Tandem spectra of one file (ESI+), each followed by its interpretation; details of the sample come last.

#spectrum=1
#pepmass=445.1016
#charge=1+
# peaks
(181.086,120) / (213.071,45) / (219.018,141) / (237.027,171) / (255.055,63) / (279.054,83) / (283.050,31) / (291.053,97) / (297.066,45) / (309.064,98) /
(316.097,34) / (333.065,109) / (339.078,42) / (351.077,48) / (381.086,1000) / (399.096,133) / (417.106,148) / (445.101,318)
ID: Precursor loses CH2O2 to 399.096, CH2O2 + H2O to 381.086. Retention 3.3 min.

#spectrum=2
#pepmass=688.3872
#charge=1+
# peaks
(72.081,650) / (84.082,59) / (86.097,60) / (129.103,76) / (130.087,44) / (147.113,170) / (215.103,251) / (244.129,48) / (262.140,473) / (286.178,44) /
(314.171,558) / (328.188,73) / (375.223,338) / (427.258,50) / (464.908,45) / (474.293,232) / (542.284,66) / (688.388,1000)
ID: By mass alone: 147.113 C6H15N2O2+, 130.087 C6H12NO2+, 129.103 C6H13N2O+. Retention 3.3 min.

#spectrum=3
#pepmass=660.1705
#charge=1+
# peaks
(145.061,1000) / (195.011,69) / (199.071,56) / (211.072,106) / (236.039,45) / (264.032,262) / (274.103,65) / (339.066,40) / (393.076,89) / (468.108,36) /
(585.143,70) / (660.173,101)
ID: Tentative composition C26H34N3O15S+. Confidence 0.68. Retention 3.3 min.
Annotated peaks: m/z 660.173 C26H34N3O15S+ precursor; m/z 393.076 C17H17N2O7S+; m/z 236.039 C11H10NO3S+; m/z 211.072 C9H11N2O4+; m/z 199.071 C8H11N2O4+; m/z 195.011 C9H7O3S+; m/z 145.061 C5H9N2O3+
Candidates for C26H33N3O15S [M+H]+, with the chance of each: 0.06 NC(CCC(=O)NC(CSc1c(C=CC(=O)OC2CC(O)(C(=O)O)CC(O)C2O)ccc(O)c1O)C(=O)NCC(=O)O)C(=O)O (in silico); 0.04 NC(CCC(=O)NC(CSc1cc(C=CC(=O)OC2CC(O)(C(=O)O)CC(O)C2O)cc(O)c1O)C(=O)NCC(=O)O)C(=O)O (in silico); 0.90 not listed

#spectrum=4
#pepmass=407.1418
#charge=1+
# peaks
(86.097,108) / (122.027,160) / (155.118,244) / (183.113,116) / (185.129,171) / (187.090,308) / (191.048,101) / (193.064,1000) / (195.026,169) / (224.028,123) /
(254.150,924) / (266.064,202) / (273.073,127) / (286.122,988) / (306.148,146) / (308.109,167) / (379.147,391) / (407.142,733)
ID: C15H27N4O5S2+; most likely C15H26N4O5S2 as [M+H]+. No structure assigned. Confidence 0.79. Retention 3.3 min.
Annotated peaks: m/z 407.142 C15H27N4O5S2+ precursor; m/z 379.147 C14H27N4O4S2+ (loss of CO); m/z 306.148 C12H24N3O4S+ (loss of C3H3NOS); m/z 286.122 C12H20N3O3S+ (loss of C3H7NO2S); m/z 273.073 C11H17N2O2S2+ (loss of C4H10N2O3); m/z 266.064 C8H16N3O3S2+ (loss of C7H11NO2); m/z 254.150 C12H20N3O3+ (loss of C3H7NO2S2); m/z 195.026 C5H11N2O2S2+; m/z 187.090 C8H15N2OS+; m/z 185.129 C9H17N2O2+; m/z 183.113 C9H15N2O2+; m/z 155.118 C8H15N2O+; m/z 122.027 C3H8NO2S+; m/z 86.097 C5H12N+

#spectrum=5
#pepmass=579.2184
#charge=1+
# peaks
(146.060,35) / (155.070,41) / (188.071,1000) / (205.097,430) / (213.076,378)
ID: Tentative composition C27H35N2O12+. Confidence 0.57. Retention 3.3 min.
Annotated peaks: m/z 213.076 C10H13O5+; m/z 205.097 C11H13N2O2+; m/z 188.071 C11H10NO2+; m/z 155.070 C8H11O3+

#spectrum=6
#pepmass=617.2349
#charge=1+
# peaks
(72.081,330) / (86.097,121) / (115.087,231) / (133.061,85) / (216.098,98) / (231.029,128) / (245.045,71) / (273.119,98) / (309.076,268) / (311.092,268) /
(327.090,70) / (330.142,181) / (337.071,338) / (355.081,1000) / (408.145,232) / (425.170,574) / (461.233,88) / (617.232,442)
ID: Tentative composition C30H37N2O12+. Confidence 0.61. Retention 3.4 min.
Annotated peaks: m/z 617.232 C30H37N2O12+ precursor; m/z 461.233 C29H33O5+ (loss of CH4N2O7); m/z 425.170 C23H25N2O6+ (loss of C7H12O6); m/z 408.145 C23H22NO6+; m/z 355.081 C19H15O7+; m/z 337.071 C19H13O6+; m/z 311.092 C18H15O5+; m/z 309.076 C18H13O5+; m/z 273.119 C9H21O9+; m/z 245.045 C13H9O5+; m/z 231.029 C12H7O5+; m/z 133.061 C4H9N2O3+; m/z 115.087 C5H11N2O+; m/z 86.097 C5H12N+; m/z 72.081 C4H10N+
Candidates for C30H36N2O12 [M+H]+, with the chance of each: 0.19 COc1cc(C2Oc3c(O)cc(C=CC(=O)OC4CC(O)(C(=O)O)CC(O)C4O)cc3C2C(=O)NCCCCN)ccc1O (in silico); 0.81 not listed

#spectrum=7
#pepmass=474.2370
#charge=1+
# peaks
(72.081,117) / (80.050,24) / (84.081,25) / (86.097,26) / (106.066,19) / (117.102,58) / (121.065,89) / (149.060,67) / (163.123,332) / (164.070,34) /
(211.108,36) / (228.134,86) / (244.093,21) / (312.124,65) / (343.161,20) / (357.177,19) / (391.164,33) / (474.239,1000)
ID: Tentative composition C28H32N3O4+. A better scan would help confirm this. Confidence 0.68. Retention 3.4 min.
Annotated peaks: m/z 474.239 C28H32N3O4+ precursor; m/z 312.124 C18H18NO4+ (loss of C10H14N2); m/z 211.108 C10H15N2O3+; m/z 164.070 C9H10NO2+; m/z 163.123 C10H15N2+; m/z 149.060 C9H9O2+; m/z 121.065 C8H9O+; m/z 117.102 C5H13N2O+; m/z 106.066 C7H8N+; m/z 86.097 C5H12N+; m/z 84.081 C5H10N+; m/z 80.050 C5H6N+; m/z 72.081 C4H10N+

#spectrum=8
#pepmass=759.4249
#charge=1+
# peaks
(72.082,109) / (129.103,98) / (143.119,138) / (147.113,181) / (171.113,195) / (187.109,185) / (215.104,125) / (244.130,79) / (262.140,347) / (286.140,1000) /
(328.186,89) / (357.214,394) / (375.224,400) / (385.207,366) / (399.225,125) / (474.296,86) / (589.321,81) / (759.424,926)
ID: By mass alone: 171.113 C8H15N2O2+, 147.113 C6H15N2O2+, 143.119 C7H15N2O+, 129.103 C6H13N2O+. Retention 3.4 min.

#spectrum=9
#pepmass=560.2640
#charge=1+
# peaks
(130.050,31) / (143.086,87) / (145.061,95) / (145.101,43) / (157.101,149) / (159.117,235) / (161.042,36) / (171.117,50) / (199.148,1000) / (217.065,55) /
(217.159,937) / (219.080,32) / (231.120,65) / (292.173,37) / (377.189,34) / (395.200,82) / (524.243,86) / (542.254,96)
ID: Tentative composition C25H42N3O9S+. Confidence 0.66. Retention 3.4 min.
Annotated peaks: m/z 542.254 C25H40N3O8S+ (loss of H2O); m/z 524.243 C25H38N3O7S+ (loss of 2 H2O); m/z 395.200 C20H31N2O4S+ (loss of C5H11NO5); m/z 231.120 C15H19S+; m/z 217.159 C15H21O+; m/z 199.148 C15H19+; m/z 171.117 C13H15+; m/z 159.117 C12H15+; m/z 157.101 C12H13+; m/z 145.101 C11H13+; m/z 145.061 C5H9N2O3+; m/z 143.086 C11H11+

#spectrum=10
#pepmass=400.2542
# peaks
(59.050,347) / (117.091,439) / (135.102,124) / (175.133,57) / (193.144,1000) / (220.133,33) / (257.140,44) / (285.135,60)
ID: By mass alone: 135.102 C6H15O3+, 117.091 C6H13O2+. Retention 3.4 min.

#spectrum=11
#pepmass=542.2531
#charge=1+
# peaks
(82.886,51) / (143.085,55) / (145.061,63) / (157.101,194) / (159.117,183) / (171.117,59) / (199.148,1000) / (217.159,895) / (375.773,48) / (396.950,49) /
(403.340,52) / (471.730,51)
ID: By mass alone: 171.117 C13H15+, 159.117 C12H15+, 157.101 C12H13+, 145.061 C5H9N2O3+, 143.085 C11H11+. Candidate ion formulas, none certain: C33H36NO6+ (71% of fragment height). Retention 3.4 min.

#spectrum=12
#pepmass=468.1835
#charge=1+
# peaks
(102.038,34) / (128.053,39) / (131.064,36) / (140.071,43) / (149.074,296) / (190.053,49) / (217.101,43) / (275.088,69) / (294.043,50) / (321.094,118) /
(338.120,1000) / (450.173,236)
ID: C18H34N3O7S2+; most likely C18H33N3O7S2 as [M+H]+. No structure assigned. Class: Carboxylic acids and derivatives. Confidence 0.78. Retention 3.5 min.
Annotated peaks: m/z 450.173 C18H32N3O6S2+ (loss of H2O); m/z 338.120 C12H24N3O4S2+ (loss of C6H10O3); m/z 321.094 C12H21N2O4S2+ (loss of C6H13NO3); m/z 294.043 C5H16N3O7S2+ (loss of C13H18); m/z 190.053 C7H12NO3S+; m/z 149.074 C5H13N2OS+; m/z 140.071 C7H10NO2+

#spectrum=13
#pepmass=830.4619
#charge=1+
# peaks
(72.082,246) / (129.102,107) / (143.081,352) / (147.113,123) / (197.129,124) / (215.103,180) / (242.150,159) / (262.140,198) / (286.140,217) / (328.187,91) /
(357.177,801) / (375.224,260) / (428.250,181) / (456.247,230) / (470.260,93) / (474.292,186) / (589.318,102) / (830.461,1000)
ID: By mass alone: 147.113 C6H15N2O2+, 143.081 C6H11N2O2+, 129.102 C6H13N2O+. Retention 3.5 min.

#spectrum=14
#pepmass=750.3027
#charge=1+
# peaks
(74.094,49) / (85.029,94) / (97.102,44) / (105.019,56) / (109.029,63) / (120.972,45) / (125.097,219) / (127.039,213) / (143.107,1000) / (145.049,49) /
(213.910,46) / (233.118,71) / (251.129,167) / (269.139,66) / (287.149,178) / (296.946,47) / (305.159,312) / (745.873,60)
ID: By mass alone: 143.107 C8H15O2+, 127.039 C6H7O3+, 125.097 C8H13O+, 109.029 C6H5O2+. Retention 3.6 min.

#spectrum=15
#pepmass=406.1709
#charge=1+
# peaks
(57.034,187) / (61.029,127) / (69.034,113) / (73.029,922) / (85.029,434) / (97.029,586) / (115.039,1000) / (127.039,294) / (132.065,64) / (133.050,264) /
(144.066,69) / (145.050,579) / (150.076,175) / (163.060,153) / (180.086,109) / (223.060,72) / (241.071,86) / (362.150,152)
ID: Tentatively OC1COC(OCC2OC(Oc3ccccc3)C(O)C(O)C2O)C(O)C1O or a related isomer (C17H24O10, [M+NH4]+). Confidence 0.53. Retention 3.6 min.
Annotated peaks: m/z 241.071 C11H13O6+ (loss of C6H15NO4); m/z 223.060 C11H11O5+ (loss of C6H17NO5); m/z 180.086 C6H14NO5+; m/z 163.060 C6H11O5+; m/z 150.076 C5H12NO4+; m/z 145.050 C6H9O4+; m/z 133.050 C5H9O4+; m/z 127.039 C6H7O3+; m/z 115.039 C5H7O3+; m/z 97.029 C5H5O2+; m/z 85.029 C4H5O2+; m/z 73.029 C3H5O2+; m/z 69.034 C4H5O+; m/z 61.029 C2H5O2+; m/z 57.034 C3H5O+
Candidates for C17H24O10 [M+NH4]+, with the chance of each: 0.53 OC1COC(OCC2OC(Oc3ccccc3)C(O)C(O)C2O)C(O)C1O; 0.08 OCC1OC(Oc2ccccc2)C(O)C(O)C1OC1OCC(O)C(O)C1O; 0.06 OCC1OC(OCC2OC(Oc3ccccc3)C(O)C(O)C2O)C(O)C1O; 0.33 not listed

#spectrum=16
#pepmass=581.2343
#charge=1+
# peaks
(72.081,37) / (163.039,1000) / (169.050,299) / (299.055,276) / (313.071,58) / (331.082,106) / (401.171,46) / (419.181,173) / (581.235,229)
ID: Precursor loses C6H10O5 to 419.181. By mass alone: 169.050 C8H9O4+. Candidate ion formulas, none certain: C27H37N2O12+ (87% of fragment height). Retention 3.6 min.

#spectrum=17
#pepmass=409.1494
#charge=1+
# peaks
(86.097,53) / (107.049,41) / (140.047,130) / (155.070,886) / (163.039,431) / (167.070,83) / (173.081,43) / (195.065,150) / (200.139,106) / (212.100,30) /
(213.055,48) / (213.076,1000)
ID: Tentative composition C20H25O9+. Confidence 0.61. Retention 3.6 min.
Annotated peaks: m/z 213.076 C10H13O5+ (loss of C10H12O4); m/z 213.055 C13H9O3+ (loss of C7H16O6); m/z 195.065 C10H11O4+; m/z 173.081 C8H13O4+; m/z 167.070 C9H11O3+; m/z 163.039 C9H7O3+; m/z 155.070 C8H11O3+; m/z 140.047 C7H8O3+•; m/z 107.049 C7H7O+

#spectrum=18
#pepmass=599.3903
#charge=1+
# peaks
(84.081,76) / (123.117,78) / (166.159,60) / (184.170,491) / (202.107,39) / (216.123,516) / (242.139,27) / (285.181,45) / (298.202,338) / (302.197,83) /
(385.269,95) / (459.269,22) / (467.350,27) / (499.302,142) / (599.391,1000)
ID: Candidate ion formulas, none certain: C31H55N2O9+ (90% of fragment height). If C31H55N2O9+: fragment formulas: 499.302 C25H43N2O8+, 467.350 C26H47N2O5+, 385.269 C20H37N2O5+, 302.197 C15H28NO5+, 298.202 C16H28NO4+, 285.181 C14H25N2O4+, 242.139 C12H20NO4+, 216.123 C10H18NO4+, 202.107 C9H16NO4+, 184.170 C11H22NO+, 166.159 C11H20N+, 123.117 C9H15+, 84.081 C5H10N+. Retention 3.6 min.

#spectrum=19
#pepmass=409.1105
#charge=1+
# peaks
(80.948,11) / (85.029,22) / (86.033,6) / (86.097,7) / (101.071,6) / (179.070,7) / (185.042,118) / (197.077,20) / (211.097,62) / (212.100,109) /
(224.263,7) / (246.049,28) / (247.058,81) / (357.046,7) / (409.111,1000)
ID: Tentatively Sinapic acid O-glucoside, COc1cc(C=CC(=O)O)cc(OC)c1OC1OC(CO)C(O)C(O)C1O or a related isomer (C17H22O10, [M+Na]+). Confidence 0.51. Retention 3.6 min.
Annotated peaks: m/z 409.111 C17H22NaO10+ precursor; m/z 247.058 C11H12NaO5+ (loss of C6H10O5); m/z 246.049 C11H11NaO5+•; m/z 211.097 C11H15O4+ (loss of C6H7NaO6); m/z 185.042 C6H10NaO5+; m/z 179.070 C10H11O3+; m/z 85.029 C4H5O2+
Candidates for C17H22O10 [M+Na]+, with the chance of each: 0.41 Sinapic acid O-glucoside, COc1cc(C=CC(=O)O)cc(OC)c1OC1OC(CO)C(O)C(O)C1O; 0.59 not listed

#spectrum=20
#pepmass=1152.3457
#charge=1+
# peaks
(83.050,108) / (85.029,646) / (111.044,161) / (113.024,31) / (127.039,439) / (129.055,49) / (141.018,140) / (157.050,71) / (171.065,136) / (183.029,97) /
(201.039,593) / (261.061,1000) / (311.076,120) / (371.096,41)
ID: By mass alone: 157.050 C7H9O4+, 141.018 C6H5O4+, 127.039 C6H7O3+, 111.044 C6H7O2+, 85.029 C4H5O2+, 83.050 C5H7O+. Retention 3.7 min.

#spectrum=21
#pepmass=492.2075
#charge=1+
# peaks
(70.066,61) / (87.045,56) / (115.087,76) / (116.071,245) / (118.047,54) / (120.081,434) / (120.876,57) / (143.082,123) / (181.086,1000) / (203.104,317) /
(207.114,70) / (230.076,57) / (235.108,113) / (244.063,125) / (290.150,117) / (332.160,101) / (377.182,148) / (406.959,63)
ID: Tentative composition C21H34NO12+. Confidence 0.66. Retention 3.7 min.
Annotated peaks: m/z 377.182 C17H29O9+ (loss of C4H5NO3); m/z 181.086 C10H13O3+; m/z 87.045 C4H7O2+

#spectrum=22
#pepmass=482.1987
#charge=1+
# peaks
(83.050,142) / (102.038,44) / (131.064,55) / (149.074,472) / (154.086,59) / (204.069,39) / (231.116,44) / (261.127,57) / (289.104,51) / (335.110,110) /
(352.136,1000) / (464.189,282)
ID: C19H36N3O7S2+; most likely C19H35N3O7S2 as [M+H]+. No structure assigned. Class: Carboxylic acids and derivatives. Confidence 0.88. Retention 3.7 min.
Annotated peaks: m/z 464.189 C19H34N3O6S2+ (loss of H2O); m/z 352.136 C13H26N3O4S2+ (loss of C6H10O3); m/z 335.110 C13H23N2O4S2+ (loss of C6H13NO3); m/z 261.127 C11H21N2O3S+; m/z 231.116 C10H19N2O2S+; m/z 154.086 C8H12NO2+; m/z 149.074 C5H13N2OS+; m/z 131.064 C5H11N2S+; m/z 102.038 C4H8NS+; m/z 83.050 C5H7O+

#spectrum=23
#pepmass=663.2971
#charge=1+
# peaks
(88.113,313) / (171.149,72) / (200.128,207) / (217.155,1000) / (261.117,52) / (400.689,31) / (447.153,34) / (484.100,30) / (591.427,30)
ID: By mass alone: 171.149 C9H19N2O+, 88.113 C5H14N+. Retention 3.7 min.

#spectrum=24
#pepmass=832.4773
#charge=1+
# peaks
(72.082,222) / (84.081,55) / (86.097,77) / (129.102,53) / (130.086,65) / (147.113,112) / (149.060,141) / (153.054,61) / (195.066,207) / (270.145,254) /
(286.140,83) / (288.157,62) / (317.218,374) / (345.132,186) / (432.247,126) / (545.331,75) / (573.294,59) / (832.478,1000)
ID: By mass alone: 147.113 C6H15N2O2+, 130.086 C6H12NO2+, 129.102 C6H13N2O+, 86.097 C5H12N+, 84.081 C5H10N+. Commonly read as 86.097 (leucine or isoleucine immonium), though other structures fit. Retention 3.8 min.

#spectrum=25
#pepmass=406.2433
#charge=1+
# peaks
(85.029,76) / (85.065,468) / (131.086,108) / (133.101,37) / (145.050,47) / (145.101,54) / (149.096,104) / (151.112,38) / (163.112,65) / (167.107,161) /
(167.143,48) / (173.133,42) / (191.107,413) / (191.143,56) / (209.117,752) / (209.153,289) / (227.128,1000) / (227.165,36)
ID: C19H36NO8+; most likely C19H32O8 as [M+NH4]+. No structure assigned. Confidence 0.83. Retention 3.9 min.
Annotated peaks: m/z 227.128 C12H19O4+ (loss of C7H17NO4); m/z 209.153 C13H21O2+ (loss of C6H15NO6); m/z 209.117 C12H17O3+ (loss of C7H19NO5); m/z 191.143 C13H19O+; m/z 191.107 C12H15O2+; m/z 173.133 C13H17+; m/z 167.143 C11H19O+; m/z 167.107 C10H15O2+; m/z 163.112 C11H15O+; m/z 149.096 C10H13O+; m/z 145.101 C11H13+; m/z 145.050 C6H9O4+; m/z 131.086 C10H11+; m/z 85.065 C5H9O+; m/z 85.029 C4H5O2+

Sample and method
Study organism: Viridiplantae
Instrument: Orbitrap Fusion
Setting: botanical garden, adult live plants
Study: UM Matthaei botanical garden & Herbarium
Keywords: Plant peptides
